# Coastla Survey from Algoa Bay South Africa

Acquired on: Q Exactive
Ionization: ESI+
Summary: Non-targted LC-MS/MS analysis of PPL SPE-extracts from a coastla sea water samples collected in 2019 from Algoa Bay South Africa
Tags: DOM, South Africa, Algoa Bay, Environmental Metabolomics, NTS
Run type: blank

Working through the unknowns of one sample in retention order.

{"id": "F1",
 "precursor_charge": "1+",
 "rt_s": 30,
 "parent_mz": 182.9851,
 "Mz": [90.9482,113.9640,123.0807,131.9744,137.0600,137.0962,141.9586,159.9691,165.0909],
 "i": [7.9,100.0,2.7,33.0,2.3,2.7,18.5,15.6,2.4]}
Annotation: Likely inorganic or metal-containing ion. This scan alone may not settle the call. Estimated probability 0.78.

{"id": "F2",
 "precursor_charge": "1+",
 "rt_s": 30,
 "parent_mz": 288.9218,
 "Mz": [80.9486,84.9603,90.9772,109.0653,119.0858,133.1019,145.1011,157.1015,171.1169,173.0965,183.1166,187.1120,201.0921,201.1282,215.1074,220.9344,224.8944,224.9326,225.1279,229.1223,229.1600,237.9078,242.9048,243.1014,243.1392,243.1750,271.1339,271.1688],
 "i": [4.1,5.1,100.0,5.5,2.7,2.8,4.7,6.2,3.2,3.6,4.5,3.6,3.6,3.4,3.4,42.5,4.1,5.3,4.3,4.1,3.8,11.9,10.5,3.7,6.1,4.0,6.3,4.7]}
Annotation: Likely inorganic or metal-containing ion. This scan alone may not settle the call. Estimated probability 0.78.

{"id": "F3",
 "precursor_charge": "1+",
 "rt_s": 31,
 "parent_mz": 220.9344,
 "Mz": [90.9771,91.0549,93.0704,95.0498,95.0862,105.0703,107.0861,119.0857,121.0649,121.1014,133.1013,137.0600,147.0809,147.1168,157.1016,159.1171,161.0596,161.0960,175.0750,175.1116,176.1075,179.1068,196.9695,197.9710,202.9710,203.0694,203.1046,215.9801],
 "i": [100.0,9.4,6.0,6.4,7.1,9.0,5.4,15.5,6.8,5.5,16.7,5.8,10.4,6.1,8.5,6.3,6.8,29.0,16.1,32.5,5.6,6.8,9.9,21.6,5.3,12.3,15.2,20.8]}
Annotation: No confident match or formula.

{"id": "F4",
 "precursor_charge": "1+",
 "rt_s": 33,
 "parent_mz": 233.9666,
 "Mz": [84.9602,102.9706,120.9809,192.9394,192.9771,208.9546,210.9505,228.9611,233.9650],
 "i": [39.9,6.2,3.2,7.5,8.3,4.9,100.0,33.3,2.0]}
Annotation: Likely inorganic or metal-containing ion. Estimated probability 0.80.

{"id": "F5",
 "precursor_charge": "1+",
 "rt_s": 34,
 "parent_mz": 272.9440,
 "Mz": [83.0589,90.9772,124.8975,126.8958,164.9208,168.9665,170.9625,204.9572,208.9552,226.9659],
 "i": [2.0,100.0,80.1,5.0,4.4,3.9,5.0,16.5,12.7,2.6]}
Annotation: Likely inorganic or metal-containing ion. Estimated probability 0.80.

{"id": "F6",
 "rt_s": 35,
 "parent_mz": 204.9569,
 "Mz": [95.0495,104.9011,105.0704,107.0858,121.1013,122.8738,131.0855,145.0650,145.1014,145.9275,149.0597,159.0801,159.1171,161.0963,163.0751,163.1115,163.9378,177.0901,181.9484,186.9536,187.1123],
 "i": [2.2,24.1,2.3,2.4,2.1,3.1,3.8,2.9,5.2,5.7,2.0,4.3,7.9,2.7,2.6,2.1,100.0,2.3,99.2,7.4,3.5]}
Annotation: Likely inorganic or metal-containing ion. This scan alone may not settle the call. Estimated probability 0.78.

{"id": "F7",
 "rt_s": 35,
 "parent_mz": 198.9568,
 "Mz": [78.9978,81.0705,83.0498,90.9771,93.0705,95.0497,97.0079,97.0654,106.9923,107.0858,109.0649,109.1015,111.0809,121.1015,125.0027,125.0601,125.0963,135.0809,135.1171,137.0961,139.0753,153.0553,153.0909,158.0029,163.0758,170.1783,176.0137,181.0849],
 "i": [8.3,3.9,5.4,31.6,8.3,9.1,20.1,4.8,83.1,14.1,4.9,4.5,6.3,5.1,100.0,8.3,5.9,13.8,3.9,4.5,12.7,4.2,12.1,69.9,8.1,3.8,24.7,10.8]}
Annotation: No annotation.

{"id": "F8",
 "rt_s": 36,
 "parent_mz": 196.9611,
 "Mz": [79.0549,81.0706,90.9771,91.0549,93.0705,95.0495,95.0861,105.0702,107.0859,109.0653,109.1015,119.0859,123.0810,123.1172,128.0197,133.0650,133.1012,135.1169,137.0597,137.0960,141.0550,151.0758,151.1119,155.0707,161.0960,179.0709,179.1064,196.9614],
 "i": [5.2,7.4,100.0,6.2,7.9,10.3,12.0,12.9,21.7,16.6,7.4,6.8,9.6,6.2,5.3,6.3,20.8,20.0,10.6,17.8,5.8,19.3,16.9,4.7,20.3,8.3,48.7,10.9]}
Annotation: Likely inorganic or metal-containing ion. This scan alone may not settle the call. Estimated probability 0.78.

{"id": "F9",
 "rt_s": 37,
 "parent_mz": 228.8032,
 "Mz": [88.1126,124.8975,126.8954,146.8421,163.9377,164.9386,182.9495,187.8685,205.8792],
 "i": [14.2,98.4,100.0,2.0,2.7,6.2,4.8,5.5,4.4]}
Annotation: Likely inorganic or metal-containing ion. Estimated probability 0.80.

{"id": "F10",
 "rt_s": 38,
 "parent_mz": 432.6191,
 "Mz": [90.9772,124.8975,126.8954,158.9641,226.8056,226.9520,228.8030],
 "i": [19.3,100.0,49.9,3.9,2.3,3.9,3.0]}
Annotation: Likely inorganic or metal-containing ion. Estimated probability 0.80.

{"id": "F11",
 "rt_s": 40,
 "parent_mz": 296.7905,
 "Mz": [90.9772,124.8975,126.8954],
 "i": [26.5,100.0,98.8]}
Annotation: Likely inorganic or metal-containing ion. Estimated probability 0.80.

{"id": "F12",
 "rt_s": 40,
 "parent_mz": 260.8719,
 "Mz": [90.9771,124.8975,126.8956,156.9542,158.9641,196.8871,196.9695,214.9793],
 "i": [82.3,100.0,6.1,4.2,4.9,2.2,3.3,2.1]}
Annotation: Likely inorganic or metal-containing ion. Estimated probability 0.80.

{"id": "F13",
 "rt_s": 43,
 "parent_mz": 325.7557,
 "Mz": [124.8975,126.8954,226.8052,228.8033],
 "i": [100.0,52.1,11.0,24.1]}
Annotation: Likely inorganic or metal-containing ion. Estimated probability 0.80.

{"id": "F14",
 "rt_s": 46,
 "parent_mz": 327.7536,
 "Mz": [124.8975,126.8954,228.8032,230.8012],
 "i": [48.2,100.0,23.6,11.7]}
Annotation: Likely inorganic or metal-containing ion. Estimated probability 0.80.

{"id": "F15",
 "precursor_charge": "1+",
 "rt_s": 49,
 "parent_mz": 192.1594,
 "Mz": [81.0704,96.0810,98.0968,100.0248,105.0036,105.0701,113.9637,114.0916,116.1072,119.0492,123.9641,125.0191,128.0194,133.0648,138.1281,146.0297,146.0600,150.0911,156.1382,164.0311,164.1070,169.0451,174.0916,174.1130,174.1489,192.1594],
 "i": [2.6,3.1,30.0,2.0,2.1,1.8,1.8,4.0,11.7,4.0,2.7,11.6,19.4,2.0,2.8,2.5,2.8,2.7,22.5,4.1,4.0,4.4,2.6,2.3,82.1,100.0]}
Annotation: [M+H]+ of C9H21NO3, probably Triisopropanolamine, CC(O)CN(CC(C)O)CC(C)O. Estimated probability 0.71.
Possible structures for C9H21NO3 [M+H]+ (probability): Triisopropanolamine, CC(O)CN(CC(C)O)CC(C)O 0.71; none of these 0.29
Annotated peaks: 98.0968: C6H12N+ (C3H10O3 lost); 114.0916: C6H12NO+ (C3H10O2 lost); 116.1072: C6H14NO+ (C3H8O2 lost); 156.1382: C9H18NO+ (2 H2O lost); 174.1489: C9H20NO2+ (H2O lost); 192.1594: C9H22NO3+ precursor

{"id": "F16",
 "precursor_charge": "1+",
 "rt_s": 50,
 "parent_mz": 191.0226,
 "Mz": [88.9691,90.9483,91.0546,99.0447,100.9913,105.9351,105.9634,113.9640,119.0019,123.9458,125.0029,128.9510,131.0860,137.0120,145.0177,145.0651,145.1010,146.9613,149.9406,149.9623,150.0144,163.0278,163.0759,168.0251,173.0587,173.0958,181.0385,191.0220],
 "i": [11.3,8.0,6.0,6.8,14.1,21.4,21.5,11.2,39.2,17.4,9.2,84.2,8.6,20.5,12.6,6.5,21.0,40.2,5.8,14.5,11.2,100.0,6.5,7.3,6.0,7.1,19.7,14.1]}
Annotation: Likely metal adduct ion. Estimated probability 0.63.

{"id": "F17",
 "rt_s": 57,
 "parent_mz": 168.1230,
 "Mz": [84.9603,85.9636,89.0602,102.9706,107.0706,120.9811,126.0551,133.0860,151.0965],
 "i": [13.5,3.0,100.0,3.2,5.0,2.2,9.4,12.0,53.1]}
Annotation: [M+NH4]+ of C6H14O4, probably Triethylene glycol, OCCOCCOCCO. Class: Organooxygen compounds. Estimated probability 0.81.
Possible structures for C6H14O4 [M+NH4]+ (probability): Triethylene glycol, OCCOCCOCCO 0.81; none of these 0.19
Annotated peaks: 89.0602: C4H9O2+ from *CCOCCO; 107.0706: C4H11O3+ from *OCCOCCO; 133.0860: C6H13O3+ (H2O + NH3 lost); 151.0965: C6H15O4+ (NH3 lost)

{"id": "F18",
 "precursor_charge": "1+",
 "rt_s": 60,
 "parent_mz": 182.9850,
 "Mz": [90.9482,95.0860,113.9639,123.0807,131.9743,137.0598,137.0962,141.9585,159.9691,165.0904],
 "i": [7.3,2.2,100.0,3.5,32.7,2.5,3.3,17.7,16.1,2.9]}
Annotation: Likely inorganic or metal-containing ion. This scan alone may not settle the call. Estimated probability 0.78.

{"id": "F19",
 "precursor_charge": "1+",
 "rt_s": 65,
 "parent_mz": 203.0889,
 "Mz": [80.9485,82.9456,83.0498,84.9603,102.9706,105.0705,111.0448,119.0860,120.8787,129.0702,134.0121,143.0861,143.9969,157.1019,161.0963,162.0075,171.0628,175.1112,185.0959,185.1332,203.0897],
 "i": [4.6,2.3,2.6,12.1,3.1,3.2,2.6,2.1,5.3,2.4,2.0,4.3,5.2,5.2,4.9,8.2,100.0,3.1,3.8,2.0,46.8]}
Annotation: Tentative composition C7H16NaO5+. Estimated probability 0.67.
Annotated peaks: 171.0628: C6H12NaO4+ (CH4O lost); 203.0897: C7H16NaO5+ precursor
